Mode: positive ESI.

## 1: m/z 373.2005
81.0705: 7 "C6H9+", 91.0543: 5 "C7H7+", 93.0702: 10 "C7H9+", 95.0860: 8 "C7H11+", 107.0857: 9 "C8H11+", 109.1015: 8 "C8H13+", 115.0866: 17, 119.0857: 8 "C9H11+", 121.1017: 8 "C9H13+", 123.0806: 8 "C8H11O+", 131.0855: 9 "C10H11+", 133.1011: 9 "C10H13+", 143.0856: 9 "C11H11+", 145.1014: 8 "C11H13+", 157.1009: 8 "C12H13+", 159.0807: 5 "C11H11O+", 161.0961: 5 "C11H13O+", 171.1169: 10 "C13H15+", 183.1170: 5 "C14H15+", 217.1237: 5, 227.1441: 8 "C16H19O+", 253.1223: 8 "C17H17O2+", 256.2273: 55, 267.1382: 5 "C18H19O2+", 295.1693: 8 "C20H23O2+", 309.1848: 8 "C21H25O2+", 313.1427: 5 "C19H21O4+", 327.1966: 7 "C21H27O3+", 329.2094: 9, 337.1784: 8, 341.1388: 8, 341.1762: 5 "C21H25O4+", 355.1518: 7, 355.1911: 20 "C22H27O4+", 355.2281: 5, 373.1998: 100 "precursor"
Identity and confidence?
Best ion formula, uncertain: C22H29O5+. Confidence 0.84. Elutes at 531 s.

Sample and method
Source given for the study: environmental samples
MS platform: Q-Exactive
Preparation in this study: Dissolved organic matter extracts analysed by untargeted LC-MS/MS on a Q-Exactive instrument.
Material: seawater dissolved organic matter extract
Method: Q-Exactive LC-MS/MS
Project: DOM Scripps Pier - 02162016
Tags: dissolved organic matter, metabolomics, non-targted LC-MS/MS
